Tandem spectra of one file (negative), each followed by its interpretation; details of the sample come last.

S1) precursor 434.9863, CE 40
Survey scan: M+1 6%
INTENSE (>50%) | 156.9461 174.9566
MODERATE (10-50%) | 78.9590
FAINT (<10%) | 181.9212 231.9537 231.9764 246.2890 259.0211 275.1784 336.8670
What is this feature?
Likely inorganic or metal-containing ion. Elutes at 10.6 min.

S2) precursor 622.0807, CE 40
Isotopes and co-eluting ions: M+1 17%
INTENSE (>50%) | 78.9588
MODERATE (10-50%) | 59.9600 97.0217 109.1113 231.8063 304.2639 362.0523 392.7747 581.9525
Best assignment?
Unassigned. Elutes at 10.6 min.

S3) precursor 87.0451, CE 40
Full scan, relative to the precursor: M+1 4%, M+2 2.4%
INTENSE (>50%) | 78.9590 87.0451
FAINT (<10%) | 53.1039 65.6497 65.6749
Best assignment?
Best ion formula, uncertain: C4H7O2-. This scan alone may not settle the call. Elutes at 10.7 min.

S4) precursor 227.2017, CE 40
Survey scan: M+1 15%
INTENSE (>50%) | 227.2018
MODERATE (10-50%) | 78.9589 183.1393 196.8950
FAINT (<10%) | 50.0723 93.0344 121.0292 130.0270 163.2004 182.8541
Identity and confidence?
Best ion formula, uncertain: C14H27O2-. Elutes at 10.7 min.

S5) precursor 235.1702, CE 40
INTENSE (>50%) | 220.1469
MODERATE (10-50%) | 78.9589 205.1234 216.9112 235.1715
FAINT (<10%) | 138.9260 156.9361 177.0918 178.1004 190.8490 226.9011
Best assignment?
Candidate ion formulas, none certain: C15H23O2-, score 0.70. If right, neutral C15H24O2, [M-H]-. The spectrum may be mixed. Elutes at 10.6 min.

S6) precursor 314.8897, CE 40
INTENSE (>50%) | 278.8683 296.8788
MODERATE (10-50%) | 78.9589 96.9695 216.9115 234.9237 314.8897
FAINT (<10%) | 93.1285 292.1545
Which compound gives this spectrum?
Likely inorganic or metal-containing ion. Elutes at 10.7 min.

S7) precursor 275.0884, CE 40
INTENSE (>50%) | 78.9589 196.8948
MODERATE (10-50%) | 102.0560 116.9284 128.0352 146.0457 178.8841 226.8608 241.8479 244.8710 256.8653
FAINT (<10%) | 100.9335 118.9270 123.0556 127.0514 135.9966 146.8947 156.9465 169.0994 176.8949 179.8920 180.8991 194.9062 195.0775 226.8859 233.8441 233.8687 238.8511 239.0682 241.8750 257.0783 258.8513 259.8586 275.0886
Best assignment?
No confident match or formula. The spectrum may be mixed. Elutes at 10.6 min.

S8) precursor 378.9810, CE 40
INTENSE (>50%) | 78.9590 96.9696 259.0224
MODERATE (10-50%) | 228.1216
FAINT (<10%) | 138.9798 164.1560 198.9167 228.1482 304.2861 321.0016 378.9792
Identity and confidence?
Ion C6H14NaO13P2-, likely [M+Na-2H]- of C6H16O13P2; structure open. This ion alone may not settle the call. Elutes at 10.7 min.
Peak assignments: m/z 78.9590 O3P- | m/z 96.9696 H2O4P- | m/z 138.9798 C2H4O5P- | m/z 378.9792 C6H14NaO13P2- (precursor)

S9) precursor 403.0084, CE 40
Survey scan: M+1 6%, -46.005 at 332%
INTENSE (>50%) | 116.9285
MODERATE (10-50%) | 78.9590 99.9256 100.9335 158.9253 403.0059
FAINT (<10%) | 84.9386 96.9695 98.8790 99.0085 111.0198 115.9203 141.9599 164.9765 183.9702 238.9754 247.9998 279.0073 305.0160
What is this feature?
Likely inorganic or metal-containing ion. Elutes at 10.7 min.

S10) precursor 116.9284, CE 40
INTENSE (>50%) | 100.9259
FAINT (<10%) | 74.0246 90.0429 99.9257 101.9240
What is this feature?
Likely inorganic or metal-containing ion. Elutes at 10.7 min.

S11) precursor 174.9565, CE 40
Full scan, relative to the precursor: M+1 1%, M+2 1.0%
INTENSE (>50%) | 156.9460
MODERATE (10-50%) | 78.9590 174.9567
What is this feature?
[M-H]- of CH6O6P2, probably Medronic acid, O=P(O)(O)CP(=O)(O)O. Elutes at 10.6 min.
Ranked candidates for CH6O6P2 [M-H]-: Medronic acid, O=P(O)(O)CP(=O)(O)O (81%) | something else (19%)
Peak assignments: m/z 78.9590 O3P- metaphosphate | m/z 156.9460 CH3O5P2- (loss of H2O) | m/z 174.9567 CH5O6P2- (precursor)

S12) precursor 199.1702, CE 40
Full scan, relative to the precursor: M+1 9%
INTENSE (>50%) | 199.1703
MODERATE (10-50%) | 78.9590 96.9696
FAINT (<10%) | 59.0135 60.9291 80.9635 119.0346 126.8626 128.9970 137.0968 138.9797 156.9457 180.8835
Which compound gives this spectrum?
Best ion formula, uncertain: C12H23O2-. Elutes at 10.7 min.

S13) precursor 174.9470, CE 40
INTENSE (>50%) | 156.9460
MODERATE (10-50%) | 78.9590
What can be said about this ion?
Likely inorganic or metal-containing ion. The spectrum may be mixed. Elutes at 10.6 min.

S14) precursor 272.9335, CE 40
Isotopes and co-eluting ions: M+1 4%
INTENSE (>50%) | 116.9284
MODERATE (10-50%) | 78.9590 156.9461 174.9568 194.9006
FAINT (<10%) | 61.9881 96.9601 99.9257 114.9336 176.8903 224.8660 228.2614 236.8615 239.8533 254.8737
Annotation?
Likely inorganic or metal-containing ion. Elutes at 10.7 min.

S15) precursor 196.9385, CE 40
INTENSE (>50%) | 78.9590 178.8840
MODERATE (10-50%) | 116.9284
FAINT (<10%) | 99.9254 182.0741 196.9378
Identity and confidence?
The ion is CH4NaO6P2-. This ion alone may not settle the call. The spectrum may be mixed. Elutes at 10.7 min.
Peak assignments: m/z 78.9590 O3P- | m/z 196.9378 CH4NaO6P2- (precursor)

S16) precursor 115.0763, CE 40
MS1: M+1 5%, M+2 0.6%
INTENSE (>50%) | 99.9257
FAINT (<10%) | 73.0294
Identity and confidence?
Best ion formula, uncertain: C6H11O2-. Much of the strong signal is not assigned to this ion. Elutes at 10.6 min.

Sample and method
MS platform: Thermo Q Exactive HF-X Orbitrap
Preparation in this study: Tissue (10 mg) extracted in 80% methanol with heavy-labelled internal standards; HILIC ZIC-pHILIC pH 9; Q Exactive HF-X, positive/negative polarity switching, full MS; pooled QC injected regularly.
Run type: pooled QC
Method: data-dependent MS/MS, negative mode
This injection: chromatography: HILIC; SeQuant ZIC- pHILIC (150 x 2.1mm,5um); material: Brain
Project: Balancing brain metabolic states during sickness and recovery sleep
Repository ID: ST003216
